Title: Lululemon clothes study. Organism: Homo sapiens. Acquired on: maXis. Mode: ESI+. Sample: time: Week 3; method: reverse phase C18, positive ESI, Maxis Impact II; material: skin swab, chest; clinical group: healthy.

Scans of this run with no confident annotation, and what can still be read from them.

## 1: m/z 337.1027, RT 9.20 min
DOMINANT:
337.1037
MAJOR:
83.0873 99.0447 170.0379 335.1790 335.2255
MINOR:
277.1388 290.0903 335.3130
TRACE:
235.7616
Best ion formula, uncertain: C18H18NaO5+. This ion alone may not settle the call.

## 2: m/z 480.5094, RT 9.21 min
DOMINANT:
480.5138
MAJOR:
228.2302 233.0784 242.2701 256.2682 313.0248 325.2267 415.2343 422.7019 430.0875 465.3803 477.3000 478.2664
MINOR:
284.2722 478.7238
Best ion formula, uncertain: C32H66NO+. This scan alone may not settle the call. Much of the strong signal is not assigned to this ion.

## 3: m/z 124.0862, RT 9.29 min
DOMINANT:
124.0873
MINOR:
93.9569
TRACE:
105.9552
Best ion formula, uncertain: C6H10N3+.

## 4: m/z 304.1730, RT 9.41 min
DOMINANT:
113.0602 [C6H9O2+]
MAJOR:
114.0536 115.9547 212.2389 243.1084 261.8889 262.8928 279.9148 285.2442 287.1494 [C14H23O6+ (NH3 lost)]
MINOR:
237.1464 243.8915
Likely formula C14H22O6 ([M+NH4]+, ion C14H26NO6+). This scan alone may not settle the call.
Possible structures for C14H22O6 [M+NH4]+ (probability): C=C(C)C(=O)OCCOCCOCCOC(=O)C(=C)C 45% | CC=CC(=O)OCCOCCOCCOC(=O)C=CC 4% | not listed 51%

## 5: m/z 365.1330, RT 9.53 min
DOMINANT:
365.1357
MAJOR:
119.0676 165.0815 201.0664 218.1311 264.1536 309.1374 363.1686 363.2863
Best ion formula, uncertain: C20H22NaO5+. This ion alone may not settle the call.

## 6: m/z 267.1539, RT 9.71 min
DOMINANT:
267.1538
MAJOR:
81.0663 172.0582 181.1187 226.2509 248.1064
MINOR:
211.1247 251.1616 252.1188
Best ion formula, uncertain: C13H24NaO4+. This scan alone may not settle the call.

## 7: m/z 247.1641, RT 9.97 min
DOMINANT:
124.0860 [C6H10N3+]
MAJOR:
125.0957 140.0136 189.1092 206.1225 207.1311 247.1638 [C12H19N6+ precursor]
MINOR:
204.1355
Best ion formula, uncertain: C12H19N6+. This scan alone may not settle the call.

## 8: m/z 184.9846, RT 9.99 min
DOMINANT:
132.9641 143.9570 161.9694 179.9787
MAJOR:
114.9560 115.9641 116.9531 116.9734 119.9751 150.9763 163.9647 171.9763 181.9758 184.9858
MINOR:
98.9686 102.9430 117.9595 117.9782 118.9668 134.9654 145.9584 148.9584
Reads as inorganic or metal-containing ion. This scan alone may not settle the call.

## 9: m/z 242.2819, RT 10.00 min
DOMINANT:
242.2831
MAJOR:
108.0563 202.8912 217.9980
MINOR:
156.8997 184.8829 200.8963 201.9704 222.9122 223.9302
Best ion formula, uncertain: C16H36N+. This scan alone may not settle the call.
